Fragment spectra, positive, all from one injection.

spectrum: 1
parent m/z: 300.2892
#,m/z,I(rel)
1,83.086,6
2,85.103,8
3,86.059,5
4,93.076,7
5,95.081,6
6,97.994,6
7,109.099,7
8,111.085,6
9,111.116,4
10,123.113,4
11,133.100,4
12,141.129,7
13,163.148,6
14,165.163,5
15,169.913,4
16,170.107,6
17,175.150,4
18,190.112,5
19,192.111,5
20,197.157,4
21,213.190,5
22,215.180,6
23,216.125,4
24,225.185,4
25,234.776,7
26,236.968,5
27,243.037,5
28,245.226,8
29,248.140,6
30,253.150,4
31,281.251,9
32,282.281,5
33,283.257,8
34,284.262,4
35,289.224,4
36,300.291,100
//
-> Tentative composition C18H38NO2+. RT 8.9 min.

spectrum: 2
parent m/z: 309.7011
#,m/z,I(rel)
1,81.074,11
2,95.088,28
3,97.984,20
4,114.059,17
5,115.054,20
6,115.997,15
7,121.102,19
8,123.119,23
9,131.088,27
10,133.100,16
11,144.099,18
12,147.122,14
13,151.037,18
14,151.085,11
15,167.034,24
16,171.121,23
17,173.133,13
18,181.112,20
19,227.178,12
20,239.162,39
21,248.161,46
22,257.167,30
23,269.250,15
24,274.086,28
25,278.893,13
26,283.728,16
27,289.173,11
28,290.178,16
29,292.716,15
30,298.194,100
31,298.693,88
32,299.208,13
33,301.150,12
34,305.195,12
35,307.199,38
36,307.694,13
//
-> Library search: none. No confident formula. RT 8.8 min.

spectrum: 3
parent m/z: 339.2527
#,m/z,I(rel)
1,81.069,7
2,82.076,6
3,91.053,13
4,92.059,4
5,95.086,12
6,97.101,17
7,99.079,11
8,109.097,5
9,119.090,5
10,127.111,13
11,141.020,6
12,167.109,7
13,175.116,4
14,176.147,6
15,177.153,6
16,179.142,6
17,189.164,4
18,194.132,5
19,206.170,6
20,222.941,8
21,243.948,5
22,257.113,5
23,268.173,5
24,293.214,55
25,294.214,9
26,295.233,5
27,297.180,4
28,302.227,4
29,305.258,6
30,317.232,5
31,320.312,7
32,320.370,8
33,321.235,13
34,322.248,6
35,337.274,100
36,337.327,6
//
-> Tentative composition C20H35O4+. Much of the strong signal is not assigned to this ion. RT 9.0 min.

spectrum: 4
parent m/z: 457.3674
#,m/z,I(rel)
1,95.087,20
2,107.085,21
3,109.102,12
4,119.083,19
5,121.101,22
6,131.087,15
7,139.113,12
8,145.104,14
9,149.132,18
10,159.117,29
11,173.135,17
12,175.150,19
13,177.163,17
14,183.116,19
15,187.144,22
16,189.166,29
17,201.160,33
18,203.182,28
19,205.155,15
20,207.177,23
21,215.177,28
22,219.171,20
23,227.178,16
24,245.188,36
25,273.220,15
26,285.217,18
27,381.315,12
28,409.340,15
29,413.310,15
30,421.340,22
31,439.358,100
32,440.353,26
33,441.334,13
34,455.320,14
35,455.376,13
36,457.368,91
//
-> Ion formula C30H49O3+; adduct and structure open. RT 8.8 min.

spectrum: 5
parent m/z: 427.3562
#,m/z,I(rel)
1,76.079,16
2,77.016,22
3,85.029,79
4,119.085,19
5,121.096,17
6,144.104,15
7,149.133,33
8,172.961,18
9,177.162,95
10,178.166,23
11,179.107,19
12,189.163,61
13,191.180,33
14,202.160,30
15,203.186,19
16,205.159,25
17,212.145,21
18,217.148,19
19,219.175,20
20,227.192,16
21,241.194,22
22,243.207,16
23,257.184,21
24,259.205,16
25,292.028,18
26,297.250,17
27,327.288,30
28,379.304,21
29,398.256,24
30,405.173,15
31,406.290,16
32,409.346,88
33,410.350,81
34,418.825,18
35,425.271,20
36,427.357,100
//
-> Tentative composition C29H47O2+. RT 8.9 min.

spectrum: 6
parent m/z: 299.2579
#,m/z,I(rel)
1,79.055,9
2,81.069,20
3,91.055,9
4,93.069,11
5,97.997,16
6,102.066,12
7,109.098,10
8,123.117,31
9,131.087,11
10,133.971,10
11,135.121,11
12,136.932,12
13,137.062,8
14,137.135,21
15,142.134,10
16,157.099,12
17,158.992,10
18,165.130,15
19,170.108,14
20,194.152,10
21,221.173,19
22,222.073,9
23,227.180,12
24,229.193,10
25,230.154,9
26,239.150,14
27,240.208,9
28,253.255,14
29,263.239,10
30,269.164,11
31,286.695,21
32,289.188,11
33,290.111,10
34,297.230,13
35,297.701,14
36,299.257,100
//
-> Ion formula C18H35O3+; adduct and structure open. Much of the strong signal is not assigned to this ion. RT 8.8 min.

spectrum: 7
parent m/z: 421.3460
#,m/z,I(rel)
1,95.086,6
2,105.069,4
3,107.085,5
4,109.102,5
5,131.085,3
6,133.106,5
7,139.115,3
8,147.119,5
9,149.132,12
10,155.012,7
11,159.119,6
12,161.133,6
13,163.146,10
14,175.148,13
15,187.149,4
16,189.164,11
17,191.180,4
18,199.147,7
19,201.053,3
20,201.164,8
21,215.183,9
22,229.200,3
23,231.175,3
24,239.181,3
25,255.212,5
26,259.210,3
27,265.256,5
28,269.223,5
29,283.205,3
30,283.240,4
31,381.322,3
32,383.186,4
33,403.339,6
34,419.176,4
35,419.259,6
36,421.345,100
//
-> Ion formula C30H45O+; adduct and structure open. RT 8.8 min.

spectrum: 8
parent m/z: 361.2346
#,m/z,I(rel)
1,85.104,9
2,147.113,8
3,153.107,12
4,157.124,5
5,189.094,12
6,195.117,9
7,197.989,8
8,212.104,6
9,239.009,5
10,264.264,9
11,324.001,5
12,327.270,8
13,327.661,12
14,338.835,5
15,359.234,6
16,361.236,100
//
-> Tentative composition C20H34NaO4+. This ion alone may not settle the call. RT 9.0 min.

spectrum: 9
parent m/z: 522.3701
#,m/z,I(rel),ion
1,119.086,6,C9H11+
2,123.119,15,
3,141.997,4,
4,142.027,100,C2H9NO4P+
5,143.030,6,
6,145.107,4,
7,149.132,4,
8,153.064,5,
9,159.119,9,
10,161.132,7,C12H17+
11,167.071,5,
12,173.134,4,
13,184.075,5,C12H10NO+
14,188.153,4,
15,194.061,5,
16,195.138,4,
17,272.154,5,
18,297.252,7,
19,310.201,6,
20,333.071,4,
21,334.173,4,
22,353.309,5,
23,381.355,14,
24,382.358,8,
25,386.829,6,
26,390.156,5,
27,411.223,4,
28,440.751,4,
29,467.352,9,
30,479.348,7,
31,489.841,4,
32,519.250,6,
33,519.424,5,
34,520.330,5,
35,520.366,4,
36,522.369,9,
//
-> Tentative composition C30H53NO4P+. RT 8.9 min.

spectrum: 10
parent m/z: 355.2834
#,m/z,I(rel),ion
1,81.071,16,C6H9+
2,82.069,5,
3,95.085,12,C7H11+
4,99.082,8,
5,107.085,6,C8H11+
6,109.100,17,C8H13+
7,129.067,5,
8,131.091,6,
9,134.105,5,
10,135.117,15,C10H15+
11,137.131,8,C10H17+
12,149.132,5,C11H17+
13,151.151,7,
14,163.149,7,
15,165.168,6,
16,167.141,5,
17,175.148,8,C13H19+ loss of C8H20O4
18,179.175,6,
19,189.169,5,
20,193.171,6,
21,217.147,4,
22,240.060,4,
23,245.225,33,
24,246.233,16,C18H30+•
25,263.236,100,C18H31O+ loss of C3H8O3
26,264.243,22,
27,265.188,4,
28,278.137,5,
29,293.212,11,C18H29O3+ loss of C3H10O
30,310.350,5,
31,328.167,4,
32,331.292,5,
33,337.223,4,
34,337.276,40,
35,338.286,9,
36,355.283,25,C21H39O4+ precursor
//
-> Likely the lipid MG 18:2 (C21H38O4, [M+H]+). RT 9.0 min.

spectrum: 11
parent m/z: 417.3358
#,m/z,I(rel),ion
1,89.060,6,
2,95.085,6,C7H11+
3,109.062,7,
4,119.087,13,
5,123.048,15,
6,123.117,8,C9H15+
7,133.108,8,
8,133.968,6,
9,135.119,6,
10,137.037,7,
11,137.059,100,C8H9O2+
12,138.065,11,
13,146.058,7,
14,161.095,12,
15,165.092,8,
16,168.099,5,
17,169.159,6,C11H21O+
18,170.060,6,
19,173.018,9,
20,176.987,5,
21,183.042,6,
22,205.192,6,
23,244.144,7,
24,255.183,8,
25,262.025,6,
26,263.238,6,
27,280.128,5,
28,309.188,9,
29,317.754,6,
30,335.216,7,
31,371.267,5,
32,397.362,8,
33,399.333,9,
34,401.221,7,
35,415.329,12,
36,417.335,24,
//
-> Tentative composition C27H45O3+. RT 8.9 min.

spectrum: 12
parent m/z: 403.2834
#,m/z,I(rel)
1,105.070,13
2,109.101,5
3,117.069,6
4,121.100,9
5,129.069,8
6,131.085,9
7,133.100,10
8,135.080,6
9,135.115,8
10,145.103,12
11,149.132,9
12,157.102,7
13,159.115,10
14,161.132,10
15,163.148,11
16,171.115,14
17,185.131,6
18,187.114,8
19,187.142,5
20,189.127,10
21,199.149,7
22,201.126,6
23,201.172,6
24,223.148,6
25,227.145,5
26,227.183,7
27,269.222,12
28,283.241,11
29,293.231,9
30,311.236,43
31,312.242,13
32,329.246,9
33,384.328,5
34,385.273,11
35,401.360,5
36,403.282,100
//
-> Tentative composition C25H39O4+. RT 8.9 min.

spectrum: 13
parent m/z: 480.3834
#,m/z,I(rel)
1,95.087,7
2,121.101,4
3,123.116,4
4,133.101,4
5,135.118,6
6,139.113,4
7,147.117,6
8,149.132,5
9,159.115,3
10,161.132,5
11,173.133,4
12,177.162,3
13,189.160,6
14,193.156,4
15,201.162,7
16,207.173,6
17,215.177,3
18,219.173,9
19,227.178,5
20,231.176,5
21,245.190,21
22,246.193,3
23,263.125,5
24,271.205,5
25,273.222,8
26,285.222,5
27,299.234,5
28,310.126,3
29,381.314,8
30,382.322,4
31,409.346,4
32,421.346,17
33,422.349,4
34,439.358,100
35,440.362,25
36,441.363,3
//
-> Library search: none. Formula candidates: C32H50NO2+, score 0.78. Under C32H50NO2+: assigned ions: 439.358 C30H47O2+, 421.346 C30H45O+, 409.346 C29H45O+, 381.314 C27H41O+, 271.205 C19H27O+, 245.190 C17H25O+, 227.178 C17H23+, 161.132 C12H17+, 149.132 C11H17+, 147.117 C11H15+, 133.101 C10H13+, 123.116 C9H15+. RT 8.8 min.

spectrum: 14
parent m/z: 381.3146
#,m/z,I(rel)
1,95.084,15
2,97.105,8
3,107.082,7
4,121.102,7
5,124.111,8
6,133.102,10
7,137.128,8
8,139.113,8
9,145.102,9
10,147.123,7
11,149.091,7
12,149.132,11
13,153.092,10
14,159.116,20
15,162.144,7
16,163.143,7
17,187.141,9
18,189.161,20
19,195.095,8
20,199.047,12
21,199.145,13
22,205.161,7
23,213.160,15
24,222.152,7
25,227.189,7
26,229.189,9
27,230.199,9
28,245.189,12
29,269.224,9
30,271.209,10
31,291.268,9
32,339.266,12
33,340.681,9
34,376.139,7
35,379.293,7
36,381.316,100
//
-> Tentative composition C27H41O+. This scan alone may not settle the call. RT 8.8 min.

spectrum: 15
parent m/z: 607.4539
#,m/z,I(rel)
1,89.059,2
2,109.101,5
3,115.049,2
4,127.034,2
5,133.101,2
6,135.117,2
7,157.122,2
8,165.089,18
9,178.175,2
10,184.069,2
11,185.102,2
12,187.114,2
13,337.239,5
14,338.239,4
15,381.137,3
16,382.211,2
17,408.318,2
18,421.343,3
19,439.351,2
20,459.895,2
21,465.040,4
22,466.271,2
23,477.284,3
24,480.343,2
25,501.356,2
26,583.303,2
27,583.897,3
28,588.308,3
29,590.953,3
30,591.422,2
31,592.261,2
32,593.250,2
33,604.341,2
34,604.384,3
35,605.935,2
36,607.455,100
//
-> Tentative composition C34H64NaO7+. This ion alone may not settle the call. RT 8.8 min.

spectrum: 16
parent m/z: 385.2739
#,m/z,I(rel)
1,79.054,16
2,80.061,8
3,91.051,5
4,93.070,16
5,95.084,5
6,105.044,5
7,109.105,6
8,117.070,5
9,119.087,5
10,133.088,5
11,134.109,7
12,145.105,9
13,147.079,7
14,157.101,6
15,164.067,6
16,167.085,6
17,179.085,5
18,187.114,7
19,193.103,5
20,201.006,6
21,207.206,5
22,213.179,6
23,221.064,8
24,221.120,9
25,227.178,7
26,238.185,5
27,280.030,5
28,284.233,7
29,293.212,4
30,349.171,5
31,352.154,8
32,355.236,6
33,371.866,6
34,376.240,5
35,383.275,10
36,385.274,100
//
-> Tentative composition C25H37O3+. RT 8.9 min.

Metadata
Species: Mus musculus
Mass spectrometer: maXis
Preparation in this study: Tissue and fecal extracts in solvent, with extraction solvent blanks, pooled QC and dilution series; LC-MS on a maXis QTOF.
Data set: CalTech murine model autism study
Repository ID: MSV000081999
